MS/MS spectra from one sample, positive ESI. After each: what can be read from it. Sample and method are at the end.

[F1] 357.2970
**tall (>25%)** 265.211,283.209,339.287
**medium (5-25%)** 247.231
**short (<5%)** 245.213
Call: The ion is C21H41O4+. This scan alone may not settle the call. Some main peaks are unassigned, so the spectrum may be mixed. RT 1459 s.

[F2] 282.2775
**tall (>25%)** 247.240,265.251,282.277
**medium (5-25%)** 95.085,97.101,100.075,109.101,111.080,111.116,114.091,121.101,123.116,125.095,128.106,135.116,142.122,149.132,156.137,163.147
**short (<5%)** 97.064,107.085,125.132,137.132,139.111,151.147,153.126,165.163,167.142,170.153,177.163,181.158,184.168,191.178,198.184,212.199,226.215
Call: A weak lead: FA 18:1 amide, C18H35NO, [M+H]+. (p = 0.61). RT 1466 s.
Fragment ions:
282.277 = precursor
265.251 = C18H33O+
247.240 = C18H31+
226.215 = C14H28NO+
212.199 = C13H26NO+
198.184 = C12H24NO+
184.168 = C11H22NO+
181.158 = C12H21O+
170.153 = C10H20NO+
167.142 = C11H19O+
165.163 = C12H21+
156.137 = C9H18NO+
153.126 = C10H17O+
151.147 = C11H19+
149.132 = C11H17+
142.122 = C8H16NO+
139.111 = C9H15O+
137.132 = C10H17+
135.116 = C10H15+
128.106 = C7H14NO+
125.132 = C9H17+
125.095 = C8H13O+
123.116 = C9H15+
121.101 = C9H13+
114.091 = C6H12NO+
111.116 = C8H15+
111.080 = C7H11O+
109.101 = C8H13+
107.085 = C8H11+
100.075 = C5H10NO+
97.101 = C7H13+
97.064 = C6H9O+
95.085 = C7H11+

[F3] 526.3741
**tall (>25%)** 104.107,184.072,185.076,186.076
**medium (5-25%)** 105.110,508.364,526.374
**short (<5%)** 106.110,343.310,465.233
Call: Tentative composition C26H55NO7P+. Class: Glycerophospholipids. What was isolated is the M+2 isotope of that ion. (p = 0.88). RT 1467 s.

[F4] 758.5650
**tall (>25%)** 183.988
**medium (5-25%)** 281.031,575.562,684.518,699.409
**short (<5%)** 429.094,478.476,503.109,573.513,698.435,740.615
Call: Tentative composition C42H81NO8P+. This scan alone may not settle the call. RT 1470 s.

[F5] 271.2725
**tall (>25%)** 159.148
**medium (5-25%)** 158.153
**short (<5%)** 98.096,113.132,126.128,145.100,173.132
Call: Ranked ion formulas (unconfirmed): C16H35N2O+ (62% of fragment height). If right, neutral C16H34N2O, [M+H]+. Assuming C16H35N2O+: fragment formulas: 159.148 C8H19N2O+, 158.153 C9H20NO+, 113.132 C8H17+. RT 1481 s.

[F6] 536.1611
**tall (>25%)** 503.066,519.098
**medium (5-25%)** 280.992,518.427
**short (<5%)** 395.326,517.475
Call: Likely siloxane background ion. This scan alone may not settle the call. (p = 0.93). RT 1488 s.

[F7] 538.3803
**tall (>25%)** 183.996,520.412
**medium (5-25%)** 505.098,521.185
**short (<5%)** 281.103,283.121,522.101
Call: Tentative composition C27H57NO7P+. This scan alone may not settle the call. Some main peaks are unassigned, so the spectrum may be mixed. RT 1490 s.

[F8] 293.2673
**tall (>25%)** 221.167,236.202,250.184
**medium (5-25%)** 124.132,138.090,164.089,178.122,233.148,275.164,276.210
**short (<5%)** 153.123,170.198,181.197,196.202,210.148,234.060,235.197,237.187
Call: The ion is C17H33N4+. This scan alone may not settle the call. Some main peaks are unassigned, so the spectrum may be mixed. RT 1491 s.

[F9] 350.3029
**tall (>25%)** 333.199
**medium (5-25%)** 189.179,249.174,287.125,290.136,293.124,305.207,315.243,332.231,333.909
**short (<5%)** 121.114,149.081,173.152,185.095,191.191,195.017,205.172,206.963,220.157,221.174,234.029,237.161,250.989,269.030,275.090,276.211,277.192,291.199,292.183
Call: Tentative composition C22H40NO2+. Some main peaks are unassigned, so the spectrum may be mixed. RT 1496 s.

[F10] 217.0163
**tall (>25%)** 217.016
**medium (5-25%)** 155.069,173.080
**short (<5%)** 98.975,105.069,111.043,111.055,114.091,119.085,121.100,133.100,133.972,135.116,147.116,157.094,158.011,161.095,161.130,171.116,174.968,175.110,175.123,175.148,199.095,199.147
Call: Low-mass fragments fit 111.043 C6H7O2+. RT 1497 s.

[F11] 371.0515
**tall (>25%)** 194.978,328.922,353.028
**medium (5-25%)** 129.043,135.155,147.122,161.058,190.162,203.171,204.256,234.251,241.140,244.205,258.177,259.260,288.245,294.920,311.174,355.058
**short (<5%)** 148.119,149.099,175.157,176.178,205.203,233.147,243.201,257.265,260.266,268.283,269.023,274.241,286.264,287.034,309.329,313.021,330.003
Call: Likely metal adduct ion. This scan alone may not settle the call. (p = 0.76). RT 1499 s.

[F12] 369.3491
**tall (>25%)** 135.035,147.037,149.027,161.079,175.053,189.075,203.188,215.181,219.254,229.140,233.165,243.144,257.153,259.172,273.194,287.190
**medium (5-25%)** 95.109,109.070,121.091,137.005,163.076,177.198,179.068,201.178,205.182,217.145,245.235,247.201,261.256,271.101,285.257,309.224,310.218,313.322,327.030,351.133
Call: Tentative composition C27H45+. This scan alone may not settle the call. Some main peaks are unassigned, so the spectrum may be mixed. RT 1501 s.

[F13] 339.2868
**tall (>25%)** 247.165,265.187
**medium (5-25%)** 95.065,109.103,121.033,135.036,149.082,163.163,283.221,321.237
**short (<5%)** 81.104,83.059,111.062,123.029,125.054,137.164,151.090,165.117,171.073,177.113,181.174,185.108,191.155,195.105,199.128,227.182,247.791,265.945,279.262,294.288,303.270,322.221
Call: The ion is C21H39O3+. This scan alone may not settle the call. Some main peaks are unassigned, so the spectrum may be mixed. RT 1520 s.

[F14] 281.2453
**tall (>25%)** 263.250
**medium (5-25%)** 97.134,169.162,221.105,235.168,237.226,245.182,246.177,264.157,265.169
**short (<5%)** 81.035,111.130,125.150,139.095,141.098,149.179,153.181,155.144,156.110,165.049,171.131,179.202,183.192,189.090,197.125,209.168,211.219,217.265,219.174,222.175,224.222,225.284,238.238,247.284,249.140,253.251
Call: The ion is C18H33O2+. This scan alone may not settle the call. Some main peaks are unassigned, so the spectrum may be mixed. RT 1523 s.

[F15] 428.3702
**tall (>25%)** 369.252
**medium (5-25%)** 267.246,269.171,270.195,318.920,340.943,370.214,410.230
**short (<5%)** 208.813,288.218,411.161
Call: Tentative composition C25H50NO4+. Some main peaks are unassigned, so the spectrum may be mixed. RT 1526 s.

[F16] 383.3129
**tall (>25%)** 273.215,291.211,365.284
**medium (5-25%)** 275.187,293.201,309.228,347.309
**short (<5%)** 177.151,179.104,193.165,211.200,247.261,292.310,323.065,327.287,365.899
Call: The ion is C23H43O4+. This scan alone may not settle the call. Some main peaks are unassigned, so the spectrum may be mixed. RT 1536 s.

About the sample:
Organism or sample type: Mus musculus
Preparation in this study: Modified Folch chloroform-methanol-water extraction; lipid layer in methanol; nanoUPLC HSS T3 column, 90 min gradient; Velos Orbitrap, HCD and CID, positive mode.
Material: lung
Strain: C57BL/6J
Method: LC-MS/MS lipidomics, HSS T3 column, Velos Orbitrap, positive mode
Dataset: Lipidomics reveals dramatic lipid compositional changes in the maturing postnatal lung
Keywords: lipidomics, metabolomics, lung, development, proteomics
